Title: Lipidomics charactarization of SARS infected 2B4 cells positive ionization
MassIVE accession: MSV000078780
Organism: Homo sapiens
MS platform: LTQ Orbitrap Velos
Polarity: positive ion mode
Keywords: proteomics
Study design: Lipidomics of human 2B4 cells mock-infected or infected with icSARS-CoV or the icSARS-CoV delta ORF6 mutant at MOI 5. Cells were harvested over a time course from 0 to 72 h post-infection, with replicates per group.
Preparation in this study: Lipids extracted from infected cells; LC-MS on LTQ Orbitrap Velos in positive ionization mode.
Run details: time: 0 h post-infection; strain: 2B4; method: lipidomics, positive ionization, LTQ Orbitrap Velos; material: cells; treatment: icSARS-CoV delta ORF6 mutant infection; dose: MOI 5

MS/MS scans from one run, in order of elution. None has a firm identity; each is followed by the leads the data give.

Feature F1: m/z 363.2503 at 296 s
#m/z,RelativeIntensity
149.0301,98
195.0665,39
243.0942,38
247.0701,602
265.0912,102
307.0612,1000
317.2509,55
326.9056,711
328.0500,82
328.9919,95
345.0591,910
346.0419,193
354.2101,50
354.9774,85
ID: Ion formula probably C22H35O4+. A better scan would help confirm this. Some main peaks are unassigned, so the spectrum may be mixed.

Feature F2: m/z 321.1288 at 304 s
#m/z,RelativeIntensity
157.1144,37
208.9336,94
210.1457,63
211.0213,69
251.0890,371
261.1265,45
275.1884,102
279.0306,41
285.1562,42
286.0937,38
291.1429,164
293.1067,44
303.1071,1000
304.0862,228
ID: Ion formula probably C15H22NaO6+. A better scan would help confirm this. Some main peaks are unassigned, so the spectrum may be mixed.

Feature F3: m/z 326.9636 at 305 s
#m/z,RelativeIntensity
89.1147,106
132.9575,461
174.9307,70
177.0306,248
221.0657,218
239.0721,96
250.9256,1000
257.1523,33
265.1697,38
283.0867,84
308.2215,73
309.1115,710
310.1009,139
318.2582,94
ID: Likely inorganic or metal-containing ion. A better scan would help confirm this. (p = 0.78)

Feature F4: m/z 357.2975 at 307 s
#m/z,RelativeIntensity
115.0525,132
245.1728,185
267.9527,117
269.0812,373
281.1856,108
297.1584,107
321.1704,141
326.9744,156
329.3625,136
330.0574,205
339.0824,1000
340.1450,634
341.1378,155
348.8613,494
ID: Ion formula probably C21H41O4+. Some main peaks are unassigned, so the spectrum may be mixed.

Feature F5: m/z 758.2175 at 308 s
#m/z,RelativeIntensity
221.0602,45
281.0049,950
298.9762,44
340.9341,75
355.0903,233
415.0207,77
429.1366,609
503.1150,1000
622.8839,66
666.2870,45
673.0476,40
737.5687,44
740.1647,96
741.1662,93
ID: Likely siloxane background ion. A better scan would help confirm this. (p = 0.91)

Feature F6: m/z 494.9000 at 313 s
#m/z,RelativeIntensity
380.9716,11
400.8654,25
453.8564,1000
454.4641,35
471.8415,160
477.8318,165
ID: Likely inorganic or metal-containing ion. A better scan would help confirm this. (p = 0.70)

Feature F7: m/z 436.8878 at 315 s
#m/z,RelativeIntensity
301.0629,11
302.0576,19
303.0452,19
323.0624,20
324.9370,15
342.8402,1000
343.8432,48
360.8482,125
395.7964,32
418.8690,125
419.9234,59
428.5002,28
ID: Likely inorganic or metal-containing ion. (p = 0.65)

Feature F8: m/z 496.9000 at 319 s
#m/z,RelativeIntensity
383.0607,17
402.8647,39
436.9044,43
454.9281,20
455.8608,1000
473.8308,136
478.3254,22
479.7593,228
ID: Likely inorganic or metal-containing ion. (p = 0.80)
